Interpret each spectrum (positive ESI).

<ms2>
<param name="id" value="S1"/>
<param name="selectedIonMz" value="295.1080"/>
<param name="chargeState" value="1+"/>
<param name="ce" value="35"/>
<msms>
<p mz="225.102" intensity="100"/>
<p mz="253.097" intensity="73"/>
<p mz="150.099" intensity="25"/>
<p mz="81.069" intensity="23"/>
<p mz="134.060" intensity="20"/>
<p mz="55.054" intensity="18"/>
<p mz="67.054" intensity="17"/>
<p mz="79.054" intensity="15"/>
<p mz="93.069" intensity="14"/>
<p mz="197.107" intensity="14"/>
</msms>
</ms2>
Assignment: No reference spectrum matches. Formula candidates: C17H15N2O3+ (96% of fragment height). Top candidate: [M+H]+ of C17H14N2O3. If C17H15N2O3+: peaks explained: 253.097 C15H13N2O2+, 225.102 C14H13N2O+, 197.107 C13H13N2+, 134.060 C8H8NO+, 93.069 C7H9+, 81.069 C6H9+, 79.054 C6H7+, 67.054 C5H7+, 55.054 C4H7+. Mass differences fit C2H2O to 253.097. Observed at 79 s.

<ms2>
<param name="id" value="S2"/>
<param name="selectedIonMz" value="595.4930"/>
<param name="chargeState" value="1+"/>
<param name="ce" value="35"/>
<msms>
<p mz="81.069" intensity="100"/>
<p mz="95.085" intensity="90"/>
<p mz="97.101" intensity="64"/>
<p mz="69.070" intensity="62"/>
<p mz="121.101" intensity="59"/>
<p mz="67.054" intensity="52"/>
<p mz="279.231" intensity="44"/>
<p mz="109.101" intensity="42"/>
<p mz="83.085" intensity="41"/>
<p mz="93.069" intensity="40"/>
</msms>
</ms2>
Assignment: Ion C36H67O6+, likely [M+H]+ of C36H66O6; structure open. A better scan would help confirm this. Estimated probability 0.75. Observed at 80 s.
Assigned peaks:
m/z 279.231 C18H31O2+
m/z 121.101 C9H13+
m/z 109.101 C8H13+
m/z 97.101 C7H13+
m/z 95.085 C7H11+
m/z 93.069 C7H9+
m/z 83.085 C6H11+
m/z 81.069 C6H9+
m/z 69.070 C5H9+
m/z 67.054 C5H7+

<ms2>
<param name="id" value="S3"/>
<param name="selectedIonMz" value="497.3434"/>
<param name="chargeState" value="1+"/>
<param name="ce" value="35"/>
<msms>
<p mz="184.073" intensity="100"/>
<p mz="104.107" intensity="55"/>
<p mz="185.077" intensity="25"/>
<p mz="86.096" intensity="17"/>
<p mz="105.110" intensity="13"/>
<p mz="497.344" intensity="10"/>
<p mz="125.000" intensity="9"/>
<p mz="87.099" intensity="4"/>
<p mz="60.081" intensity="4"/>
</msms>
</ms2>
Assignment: The ion is C24H51NO7P+. Likely class: Glycerophospholipids. The selected precursor is its M+1 isotope peak. Estimated probability 0.98. Observed at 83 s.

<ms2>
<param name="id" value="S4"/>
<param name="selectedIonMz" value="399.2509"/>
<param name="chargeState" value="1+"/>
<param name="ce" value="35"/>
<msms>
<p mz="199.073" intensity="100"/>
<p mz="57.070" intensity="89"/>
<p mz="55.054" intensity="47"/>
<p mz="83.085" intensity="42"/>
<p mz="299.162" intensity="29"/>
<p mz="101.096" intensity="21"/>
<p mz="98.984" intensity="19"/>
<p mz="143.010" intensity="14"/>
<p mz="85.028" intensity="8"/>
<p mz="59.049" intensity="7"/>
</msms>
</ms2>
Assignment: [M+H]+ of C18H39O7P; best candidate, uncertain: Tri(butoxyethyl)phosphate, CCCCOCCOP(=O)(OCCOCCCC)OCCOCCCC. Likely class: Organic phosphoric acids and derivatives. Estimated probability 0.53. Observed at 84 s.
Candidates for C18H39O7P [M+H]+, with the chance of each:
Tri(butoxyethyl)phosphate, CCCCOCCOP(=O)(OCCOCCCC)OCCOCCCC 0.53
not listed 0.47
Assigned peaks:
m/z 199.073 C6H16O5P+
m/z 143.010 C2H8O5P+
m/z 101.096 C6H13O+
m/z 98.984 H4O4P+
m/z 85.028 C4H5O2+
m/z 83.085 C6H11+
m/z 59.049 C3H7O+
m/z 57.070 C4H9+
m/z 55.054 C4H7+

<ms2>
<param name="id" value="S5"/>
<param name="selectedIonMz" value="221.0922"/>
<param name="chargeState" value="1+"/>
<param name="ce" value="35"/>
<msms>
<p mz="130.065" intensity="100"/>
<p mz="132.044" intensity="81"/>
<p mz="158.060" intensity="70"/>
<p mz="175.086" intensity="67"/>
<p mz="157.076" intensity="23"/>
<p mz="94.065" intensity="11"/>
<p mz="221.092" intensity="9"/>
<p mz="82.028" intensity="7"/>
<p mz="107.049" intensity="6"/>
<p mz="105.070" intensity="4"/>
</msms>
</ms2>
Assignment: [M+H]+ of C11H12N2O3; best candidate, uncertain: Oxindolylalanine, NC(CC1C(=O)Nc2ccccc21)C(=O)O. Estimated probability 0.62. Observed at 88 s.
Candidates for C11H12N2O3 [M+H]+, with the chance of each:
Oxindolylalanine, NC(CC1C(=O)Nc2ccccc21)C(=O)O 0.62
O=C(O)C1CC2c3ccccc3NOC2N1 0.04
2-(3-amino-2-oxo-3,4-dihydro-1H-quinolin-4-yl)acetic acid, NC1C(=O)Nc2ccccc2C1CC(=O)O 0.04
O=C(O)C1CC2(O)c3ccccc3NC2N1 0.03
not listed 0.27
Assigned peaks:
m/z 221.092 precursor
m/z 175.086 C10H11N2O+ (CH2O2 lost)
m/z 158.060 C10H8NO+ (CH5NO2 lost)
m/z 157.076 C10H9N2+ (CH2O2 + H2O lost)
m/z 132.044 C8H6NO+ (C3H7NO2 lost)
m/z 130.065 C9H8N+ (C2H5NO3 lost)
m/z 107.049 C7H7O+
m/z 105.070 C8H9+
m/z 94.065 C6H8N+
m/z 82.028 C4H4NO+

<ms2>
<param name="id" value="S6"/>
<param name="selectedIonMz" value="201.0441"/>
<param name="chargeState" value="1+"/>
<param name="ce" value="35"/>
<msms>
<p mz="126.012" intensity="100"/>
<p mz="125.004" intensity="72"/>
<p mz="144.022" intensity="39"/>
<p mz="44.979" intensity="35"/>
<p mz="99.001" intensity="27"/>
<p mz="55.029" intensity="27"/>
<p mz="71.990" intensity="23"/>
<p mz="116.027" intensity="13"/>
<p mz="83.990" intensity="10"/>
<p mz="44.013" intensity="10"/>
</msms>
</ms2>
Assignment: [M+H]+ of C6H8N4O2S; best candidate, uncertain: 2-(2-amino-1,3-thiazol-4-yl)-2-methoxyiminoacetamide, CON=C(C(N)=O)c1csc(N)n1. Estimated probability 0.57. Observed at 93 s.
Candidates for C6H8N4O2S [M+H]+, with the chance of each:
2-(2-amino-1,3-thiazol-4-yl)-2-methoxyiminoacetamide, CON=C(C(N)=O)c1csc(N)n1 0.57
not listed 0.43
Assigned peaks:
m/z 144.022 C4H6N3OS+ (C2H3NO lost)
m/z 126.012 C4H4N3S+ (C2H5NO2 lost)
m/z 125.004 C4H3N3S+•
m/z 116.027 C3H6N3S+ (C3H3NO2 lost)
m/z 99.001 C3H3N2S+
m/z 83.990 C3H2NS+
m/z 71.990 C2H2NS+
m/z 55.029 C2H3N2+
m/z 44.979 CHS+
m/z 44.013 CH2NO+

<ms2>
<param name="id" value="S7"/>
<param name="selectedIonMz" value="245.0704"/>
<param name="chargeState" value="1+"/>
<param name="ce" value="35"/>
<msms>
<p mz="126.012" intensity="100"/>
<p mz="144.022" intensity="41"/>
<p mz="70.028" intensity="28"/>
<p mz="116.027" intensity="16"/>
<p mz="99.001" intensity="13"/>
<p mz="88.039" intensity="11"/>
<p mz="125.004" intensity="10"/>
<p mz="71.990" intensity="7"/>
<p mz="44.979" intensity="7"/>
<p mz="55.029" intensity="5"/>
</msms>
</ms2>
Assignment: [M+H]+ of C8H12N4O3S; a weak lead is CON=C(C(=O)NCCO)c1csc(N)n1 or something close to it. Estimated probability 0.52. Observed at 101 s.
Candidates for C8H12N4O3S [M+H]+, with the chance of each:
CON=C(C(=O)NCCO)c1csc(N)n1 0.34
not listed 0.66
Assigned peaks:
m/z 144.022 C4H6N3OS+
m/z 126.012 C4H4N3S+
m/z 116.027 C3H6N3S+
m/z 99.001 C3H3N2S+
m/z 88.039 C3H6NO2+
m/z 71.990 C2H2NS+
m/z 70.028 C3H4NO+
m/z 55.029 C2H3N2+
m/z 44.979 CHS+

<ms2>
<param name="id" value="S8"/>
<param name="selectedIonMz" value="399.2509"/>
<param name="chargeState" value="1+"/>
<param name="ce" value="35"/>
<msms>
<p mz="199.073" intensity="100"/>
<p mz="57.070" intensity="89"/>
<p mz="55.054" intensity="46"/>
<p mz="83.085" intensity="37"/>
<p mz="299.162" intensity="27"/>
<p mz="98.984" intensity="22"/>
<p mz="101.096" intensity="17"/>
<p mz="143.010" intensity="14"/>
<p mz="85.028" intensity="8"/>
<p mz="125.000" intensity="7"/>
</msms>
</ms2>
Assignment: [M+H]+ of C18H39O7P; best candidate, uncertain: Tri(butoxyethyl)phosphate, CCCCOCCOP(=O)(OCCOCCCC)OCCOCCCC. Likely class: Organic phosphoric acids and derivatives. Estimated probability 0.54. Observed at 118 s.
Candidates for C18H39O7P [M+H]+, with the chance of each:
Tri(butoxyethyl)phosphate, CCCCOCCOP(=O)(OCCOCCCC)OCCOCCCC 0.54
not listed 0.46
Assigned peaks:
m/z 199.073 C6H16O5P+
m/z 143.010 C2H8O5P+
m/z 125.000 C2H6O4P+
m/z 101.096 C6H13O+
m/z 98.984 H4O4P+
m/z 85.028 C4H5O2+
m/z 83.085 C6H11+
m/z 57.070 C4H9+
m/z 55.054 C4H7+

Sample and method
Sample origin: Homo sapiens
Instrument: Thermo Orbitrap Fusion Lumos Tribrid
Material: bone marrow serum
Method: HILIC positive
Treatment: CD19 CAR T cell therapy
Time: day 28 after CAR T infusion
Clinical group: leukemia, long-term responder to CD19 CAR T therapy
Sample: sample source: Bone marrow serum
Project: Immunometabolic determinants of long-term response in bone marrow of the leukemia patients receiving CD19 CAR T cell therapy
